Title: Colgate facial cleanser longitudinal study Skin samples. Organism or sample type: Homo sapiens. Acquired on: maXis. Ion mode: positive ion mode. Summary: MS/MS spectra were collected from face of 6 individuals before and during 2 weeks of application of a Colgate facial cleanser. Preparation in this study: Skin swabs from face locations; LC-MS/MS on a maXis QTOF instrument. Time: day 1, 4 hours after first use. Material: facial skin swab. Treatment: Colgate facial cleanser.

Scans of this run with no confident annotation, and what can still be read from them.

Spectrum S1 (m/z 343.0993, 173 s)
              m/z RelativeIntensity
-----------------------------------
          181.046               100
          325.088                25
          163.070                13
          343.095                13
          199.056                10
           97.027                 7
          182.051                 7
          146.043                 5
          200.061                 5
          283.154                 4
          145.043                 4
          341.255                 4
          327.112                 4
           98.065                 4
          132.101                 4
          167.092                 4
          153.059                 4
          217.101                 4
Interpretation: Tentative composition C15H19O9+. A better scan would help confirm this. Some main peaks are unassigned, so the spectrum may be mixed.

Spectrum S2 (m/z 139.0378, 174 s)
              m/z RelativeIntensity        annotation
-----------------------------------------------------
          139.038               100       precursor
          121.028                42 C7H5O2+ (H2O lost)
          121.177                 2
Interpretation: Tentative composition C7H7O3+. A better scan would help confirm this.
Structure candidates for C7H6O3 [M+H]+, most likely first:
  0.10 Salicylic acid, O=C(O)c1ccccc1O
  0.03 6-hydroxy-5-oxocyclohexa-1,3-diene-1-carbaldehyde, O=CC1=CC=CC(=O)C1O
  0.87 not listed

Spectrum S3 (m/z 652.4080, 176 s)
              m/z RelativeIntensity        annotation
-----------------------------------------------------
          652.410               100       precursor
          635.385                27 C28H59O15+ (NH3 lost)
          177.112                15        C8H17O4+
          591.354                14 C26H55O14+ (C2H7NO lost)
          337.103                 9
          133.081                 7
          636.401                 6
          265.162                 5
          175.099                 5
          221.138                 5       C10H21O5+
          592.354                 4 C25H54NO14+ (C3H8O lost)
          293.138                 4       C16H21O5+
          169.010                 4
          367.220                 4
          181.045                 4
          240.146                 4
          309.201                 3
          649.304                 3
Interpretation: Likely HO-PEG14-OH, OCCOCCOCCOCCOCCOCCOCCOCCOCCOCCOCCOCCOCCOCCO (C28H58O15, [M+NH4]+).
Structure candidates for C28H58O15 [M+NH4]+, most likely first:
  0.83 HO-PEG14-OH, OCCOCCOCCOCCOCCOCCOCCOCCOCCOCCOCCOCCOCCOCCO
  0.17 not listed

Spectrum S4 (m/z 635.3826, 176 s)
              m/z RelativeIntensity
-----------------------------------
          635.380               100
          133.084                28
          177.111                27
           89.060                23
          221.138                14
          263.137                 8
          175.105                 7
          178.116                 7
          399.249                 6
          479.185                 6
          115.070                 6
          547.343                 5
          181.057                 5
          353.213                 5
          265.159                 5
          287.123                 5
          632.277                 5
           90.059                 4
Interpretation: Tentative composition C28H59O15+. A better scan would help confirm this.

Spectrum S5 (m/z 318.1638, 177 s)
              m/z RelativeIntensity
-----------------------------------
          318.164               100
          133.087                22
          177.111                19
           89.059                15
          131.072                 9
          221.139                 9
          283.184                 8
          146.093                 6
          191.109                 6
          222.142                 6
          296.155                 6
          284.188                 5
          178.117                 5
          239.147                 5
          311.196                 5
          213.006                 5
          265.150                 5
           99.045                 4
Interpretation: By mass alone: 99.045 C5H7O2+, 89.059 C4H9O2+. Often a marker: 89.059 (polyethylene glycol unit); isomers are possible.

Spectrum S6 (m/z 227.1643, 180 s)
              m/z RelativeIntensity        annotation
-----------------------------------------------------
          209.154               100 C13H21O2+ (H2O lost)
          227.163                45       precursor
          151.113                23 C10H15O+ (C3H8O2 lost)
          149.135                16
          191.148                14
          210.153                14
          109.097                 9
           99.045                 8 C5H7O2+ (C8H16O lost)
          169.120                 7
          173.125                 7
          127.108                 6
          167.148                 6
          125.097                 6 C8H13O+ (C5H10O2 lost)
           97.095                 5
          121.100                 5 C9H13+ (C4H10O3 lost)
          153.092                 5 C9H13O2+ (C4H10O lost)
          156.101                 5
          212.098                 5
Interpretation: Ion C13H23O3+, likely [M+H]+ of C13H22O3; structure open.

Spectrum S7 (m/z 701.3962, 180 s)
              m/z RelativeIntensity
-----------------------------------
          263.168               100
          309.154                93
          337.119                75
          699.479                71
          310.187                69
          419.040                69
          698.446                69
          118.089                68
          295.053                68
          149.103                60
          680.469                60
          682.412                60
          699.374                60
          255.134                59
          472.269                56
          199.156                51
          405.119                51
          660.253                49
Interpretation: Tentative composition C30H62NaO16+. This ion alone may not settle the call.

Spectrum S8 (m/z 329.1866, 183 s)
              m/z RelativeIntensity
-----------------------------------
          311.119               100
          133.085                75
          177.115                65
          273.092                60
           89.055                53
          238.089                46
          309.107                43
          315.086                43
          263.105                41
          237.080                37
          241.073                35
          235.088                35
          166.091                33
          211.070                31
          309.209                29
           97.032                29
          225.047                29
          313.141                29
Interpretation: Tentative composition C19H25N2O3+. A better scan would help confirm this. Some main peaks are unassigned, so the spectrum may be mixed.

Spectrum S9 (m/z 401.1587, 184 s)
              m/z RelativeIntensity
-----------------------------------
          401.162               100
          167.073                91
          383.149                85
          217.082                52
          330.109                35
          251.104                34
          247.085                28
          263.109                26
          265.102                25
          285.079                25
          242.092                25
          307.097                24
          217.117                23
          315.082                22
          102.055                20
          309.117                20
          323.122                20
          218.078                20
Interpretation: Ion formula C22H25O7+; adduct and structure open. A better scan would help confirm this. Some main peaks are unassigned, so the spectrum may be mixed.

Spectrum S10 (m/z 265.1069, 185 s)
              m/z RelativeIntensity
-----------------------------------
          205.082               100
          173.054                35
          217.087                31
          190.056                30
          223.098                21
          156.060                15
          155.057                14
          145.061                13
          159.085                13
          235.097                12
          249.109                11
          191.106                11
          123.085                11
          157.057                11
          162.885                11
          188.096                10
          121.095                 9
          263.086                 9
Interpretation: Tentative composition C14H17O5+. Some main peaks are unassigned, so the spectrum may be mixed.

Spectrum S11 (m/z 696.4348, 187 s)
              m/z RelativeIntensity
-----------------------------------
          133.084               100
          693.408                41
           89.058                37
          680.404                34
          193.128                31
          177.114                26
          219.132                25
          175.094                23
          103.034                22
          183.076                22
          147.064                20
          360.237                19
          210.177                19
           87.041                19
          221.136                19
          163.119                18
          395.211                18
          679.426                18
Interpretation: Tentative composition C30H66NO16+. A better scan would help confirm this.

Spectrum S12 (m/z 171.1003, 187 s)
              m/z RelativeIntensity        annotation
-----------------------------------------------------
          125.096               100 C8H13O+ (CH2O2 lost)
           97.101                64 C7H13+ (C2H2O3 lost)
          155.101                35
           96.078                21
           98.104                20
          150.008                20
           93.067                18
          135.082                14
          153.088                14
          171.100                12       precursor
          147.000                 4
          143.128                 3
Interpretation: Ion formula C9H15O3+; adduct and structure open. A better scan would help confirm this.
Structure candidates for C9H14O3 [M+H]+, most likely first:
  0.05 3-butyl-3-methyloxolane-2,5-dione, CCCCC1(C)CC(=O)OC1=O
  0.04 3,3,4,4-tetramethyloxane-2,6-dione, CC1(C)CC(=O)OC(=O)C1(C)C
  0.03 3-methyl-3-propyloxane-2,6-dione, CCCC1(C)CCC(=O)OC1=O
  0.88 not listed

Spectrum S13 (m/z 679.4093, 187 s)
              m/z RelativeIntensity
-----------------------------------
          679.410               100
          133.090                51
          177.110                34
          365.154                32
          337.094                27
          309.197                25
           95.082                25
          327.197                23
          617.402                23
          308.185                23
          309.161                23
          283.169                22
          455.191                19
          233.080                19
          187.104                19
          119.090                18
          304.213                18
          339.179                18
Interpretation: Tentative composition C30H63O16+. A better scan would help confirm this.

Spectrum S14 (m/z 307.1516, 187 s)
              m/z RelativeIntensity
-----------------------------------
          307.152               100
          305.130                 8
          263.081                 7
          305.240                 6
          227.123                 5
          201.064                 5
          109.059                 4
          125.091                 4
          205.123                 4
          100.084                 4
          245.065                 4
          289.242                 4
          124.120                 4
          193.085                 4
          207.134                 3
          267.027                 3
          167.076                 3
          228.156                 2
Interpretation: Tentative composition C15H24NaO5+. A better scan would help confirm this.

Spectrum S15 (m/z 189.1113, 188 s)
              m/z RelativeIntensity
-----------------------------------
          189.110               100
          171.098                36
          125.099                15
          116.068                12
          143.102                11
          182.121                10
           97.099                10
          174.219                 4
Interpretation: Ion formula C9H17O4+; adduct and structure open. A better scan would help confirm this.

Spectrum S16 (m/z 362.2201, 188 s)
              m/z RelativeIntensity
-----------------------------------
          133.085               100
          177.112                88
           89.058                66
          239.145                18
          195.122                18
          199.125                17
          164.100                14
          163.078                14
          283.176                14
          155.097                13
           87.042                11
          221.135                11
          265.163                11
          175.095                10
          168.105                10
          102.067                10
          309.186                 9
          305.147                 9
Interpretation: By mass alone: 89.058 C4H9O2+. Often a marker: 89.058 (polyethylene glycol unit); isomers are possible.

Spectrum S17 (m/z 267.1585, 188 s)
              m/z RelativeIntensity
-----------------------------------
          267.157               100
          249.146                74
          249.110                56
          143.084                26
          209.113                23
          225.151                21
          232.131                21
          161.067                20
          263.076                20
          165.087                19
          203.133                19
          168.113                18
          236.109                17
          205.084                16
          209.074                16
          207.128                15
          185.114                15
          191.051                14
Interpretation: Ion formula C15H23O4+; adduct and structure open. Some main peaks are unassigned, so the spectrum may be mixed.

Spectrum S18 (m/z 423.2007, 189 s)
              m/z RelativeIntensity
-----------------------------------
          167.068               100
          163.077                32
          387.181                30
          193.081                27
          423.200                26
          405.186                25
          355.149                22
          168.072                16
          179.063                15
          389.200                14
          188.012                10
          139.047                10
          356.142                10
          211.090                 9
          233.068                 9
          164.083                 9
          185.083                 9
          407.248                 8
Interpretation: Tentative composition C22H31O8+. A better scan would help confirm this. Some main peaks are unassigned, so the spectrum may be mixed.

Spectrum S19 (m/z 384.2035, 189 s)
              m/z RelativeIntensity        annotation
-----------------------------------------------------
          384.199               100       precursor
          133.089                81
          177.112                46        C8H17O4+
           89.060                40         C4H9O2+
          283.174                19
          175.100                14
          221.143                12
          327.205                10
          134.073                10
          181.076                 8
          201.062                 8
          250.162                 8
          381.698                 7
          113.056                 7
          249.144                 7
          157.084                 7
          280.999                 6
          309.182                 6
Interpretation: Tentative composition C19H30NO7+. This spectrum alone may not be enough to confirm it.

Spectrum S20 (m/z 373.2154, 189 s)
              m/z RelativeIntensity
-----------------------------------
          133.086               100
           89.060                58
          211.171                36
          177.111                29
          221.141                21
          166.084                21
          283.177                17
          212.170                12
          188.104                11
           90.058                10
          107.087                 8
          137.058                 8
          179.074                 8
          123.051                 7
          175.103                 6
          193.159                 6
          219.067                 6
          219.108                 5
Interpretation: By mass alone: 107.087 C8H11+, 89.060 C4H9O2+. Often a marker: 89.060 (polyethylene glycol unit); isomers are possible.

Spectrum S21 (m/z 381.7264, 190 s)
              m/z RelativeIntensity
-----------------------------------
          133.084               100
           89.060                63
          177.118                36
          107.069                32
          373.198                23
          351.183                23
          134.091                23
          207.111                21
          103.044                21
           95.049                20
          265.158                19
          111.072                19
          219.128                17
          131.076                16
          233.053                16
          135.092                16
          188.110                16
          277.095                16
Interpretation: By mass alone: 107.069 C4H11O3+, 89.060 C4H9O2+. Often a marker: 89.060 (polyethylene glycol unit); isomers are possible.

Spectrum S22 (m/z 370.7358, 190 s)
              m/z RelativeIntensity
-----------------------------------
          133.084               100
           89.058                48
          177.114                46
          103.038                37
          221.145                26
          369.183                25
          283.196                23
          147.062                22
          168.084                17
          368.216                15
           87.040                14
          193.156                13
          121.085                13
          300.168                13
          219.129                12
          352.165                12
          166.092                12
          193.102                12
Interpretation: By mass alone: 121.085 C5H13O3+, 103.038 C4H7O3+.

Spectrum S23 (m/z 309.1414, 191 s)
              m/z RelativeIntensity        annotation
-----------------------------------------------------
          309.146               100       precursor
          291.134                76 C15H19N2O4+ (H2O lost)
          292.135                11
          307.156                 9
          273.123                 5 C15H17N2O3+ (2 H2O lost)
          273.181                 2
          274.128                 2
           99.079                 2
          201.132                 2
          293.107                 2
Interpretation: Ion C15H21N2O5+, likely [M+H]+ of C15H20N2O5; structure open.

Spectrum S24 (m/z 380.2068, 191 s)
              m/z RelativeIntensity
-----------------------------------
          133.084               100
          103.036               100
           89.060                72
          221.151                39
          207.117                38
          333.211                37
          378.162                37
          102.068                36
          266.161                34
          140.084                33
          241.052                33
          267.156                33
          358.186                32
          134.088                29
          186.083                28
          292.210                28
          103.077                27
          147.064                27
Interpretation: Tentative composition C20H30NO6+. A better scan would help confirm this. Some main peaks are unassigned, so the spectrum may be mixed.

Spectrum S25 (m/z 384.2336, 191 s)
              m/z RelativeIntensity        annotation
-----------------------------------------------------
          133.087               100        C6H13O3+
          177.110                54
           89.061                39
          221.139                19 C10H21O5+ (C8H14NNaO lost)
          175.098                16
          239.151                15
          283.180                14
          195.129                11
          134.091                 9
          145.049                 8         C6H9O4+
          199.118                 8
          135.100                 8
          131.070                 8        C6H11O3+
          219.126                 8
          199.139                 8
          123.048                 8
          229.071                 7
          249.174                 7
Interpretation: Tentative composition C18H35NNaO6+. This ion alone may not settle the call.
